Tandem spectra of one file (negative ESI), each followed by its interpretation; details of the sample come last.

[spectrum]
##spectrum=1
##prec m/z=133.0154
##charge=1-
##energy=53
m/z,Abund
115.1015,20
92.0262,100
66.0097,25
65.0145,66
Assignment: Ion formula probably C5HN4O-. Much of the strong signal is not assigned to this ion. The spectrum may be mixed. tR 1783 s.

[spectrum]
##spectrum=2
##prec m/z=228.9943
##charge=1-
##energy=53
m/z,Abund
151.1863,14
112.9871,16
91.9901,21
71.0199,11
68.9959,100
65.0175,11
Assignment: Ion formula C4H3F6O4-; adduct and structure open. Likely class: Organooxygen compounds. A better scan would help confirm this. Confidence 0.97. tR 1790 s.
Fragment ions: 68.9959 = CF3- (C3H3F3O4 lost)

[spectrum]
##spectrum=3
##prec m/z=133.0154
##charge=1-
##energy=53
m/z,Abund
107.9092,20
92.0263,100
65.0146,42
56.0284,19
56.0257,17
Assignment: Ion formula probably C5HN4O-. A better scan would help confirm this. Much of the strong signal is not assigned to this ion. The spectrum may be mixed. tR 1809 s.

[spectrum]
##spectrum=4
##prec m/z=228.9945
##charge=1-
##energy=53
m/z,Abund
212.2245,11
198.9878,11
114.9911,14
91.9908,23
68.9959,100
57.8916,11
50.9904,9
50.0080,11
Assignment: Ion formula C4H3F6O4-; adduct and structure open. Likely class: Organooxygen compounds. A better scan would help confirm this. Confidence 0.97. tR 1816 s.
Fragment ions: 68.9959 = CF3- (C3H3F3O4 lost)

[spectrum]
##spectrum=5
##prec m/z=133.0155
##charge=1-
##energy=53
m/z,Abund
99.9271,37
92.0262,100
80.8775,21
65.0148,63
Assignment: Ion formula probably C5HN4O-. Much of the strong signal is not assigned to this ion. The spectrum may be mixed. tR 1835 s.

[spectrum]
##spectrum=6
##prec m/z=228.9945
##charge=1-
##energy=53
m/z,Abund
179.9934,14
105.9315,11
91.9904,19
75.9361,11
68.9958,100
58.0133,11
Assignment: Ion formula probably C4H3F6O4-. A better scan would help confirm this. Confidence 0.81. tR 1842 s.
Fragment ions: 68.9958 = CF3- (C3H3F3O4 lost)

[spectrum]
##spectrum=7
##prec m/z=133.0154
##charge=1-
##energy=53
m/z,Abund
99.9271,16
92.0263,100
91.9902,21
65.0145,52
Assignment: Ion formula probably C5HN4O-. Much of the strong signal is not assigned to this ion. The spectrum may be mixed. tR 1861 s.

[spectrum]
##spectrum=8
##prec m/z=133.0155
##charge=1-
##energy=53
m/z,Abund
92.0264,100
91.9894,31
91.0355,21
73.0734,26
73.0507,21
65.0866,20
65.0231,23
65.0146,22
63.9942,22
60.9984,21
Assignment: Ion formula probably C5HN4O-. A better scan would help confirm this. Much of the strong signal is not assigned to this ion. The spectrum may be mixed. tR 1887 s.

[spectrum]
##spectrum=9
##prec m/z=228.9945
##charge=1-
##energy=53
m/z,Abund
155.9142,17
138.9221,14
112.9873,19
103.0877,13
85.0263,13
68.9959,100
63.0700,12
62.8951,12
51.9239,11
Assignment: Ion formula C4H3F6O4-; adduct and structure open. A better scan would help confirm this. tR 1894 s.

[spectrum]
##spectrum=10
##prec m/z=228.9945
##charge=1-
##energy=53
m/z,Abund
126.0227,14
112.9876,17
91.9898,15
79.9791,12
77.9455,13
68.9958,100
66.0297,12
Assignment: Ion formula C4H3F6O4-; adduct and structure open. Likely class: Organooxygen compounds. A better scan would help confirm this. Confidence 0.96. tR 1920 s.
Fragment ions: 68.9958 = CF3- (C3H3F3O4 lost)

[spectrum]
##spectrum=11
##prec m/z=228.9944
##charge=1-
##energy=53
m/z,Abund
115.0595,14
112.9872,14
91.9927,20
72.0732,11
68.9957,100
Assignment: Ion formula C4H3F6O4-; adduct and structure open. Likely class: Organooxygen compounds. A better scan would help confirm this. Confidence 0.97. tR 1945 s.
Fragment ions: 68.9957 = CF3- (C3H3F3O4 lost)

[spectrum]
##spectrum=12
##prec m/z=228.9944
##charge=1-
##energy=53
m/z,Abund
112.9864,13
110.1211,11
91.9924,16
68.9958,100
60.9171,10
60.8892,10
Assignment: Ion formula C4H3F6O4-; adduct and structure open. Likely class: Organooxygen compounds. A better scan would help confirm this. Confidence 0.97. tR 1972 s.
Fragment ions: 68.9958 = CF3- (C3H3F3O4 lost); 112.9864 = C2F3O2- (C2H3F3O2 lost)

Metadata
Organism: Mus musculus
Acquired on: Thermo Q Exactive Orbitrap
Study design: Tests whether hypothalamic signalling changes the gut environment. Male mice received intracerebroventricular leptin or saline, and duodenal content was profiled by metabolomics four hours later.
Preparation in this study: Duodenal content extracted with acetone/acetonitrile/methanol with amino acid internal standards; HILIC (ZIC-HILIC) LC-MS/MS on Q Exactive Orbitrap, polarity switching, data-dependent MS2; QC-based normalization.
Time: 4 h after injection
Material: duodenum intestinal content
Treatment: intracerebroventricular leptin
Dose: 3 µg per mouse
Project: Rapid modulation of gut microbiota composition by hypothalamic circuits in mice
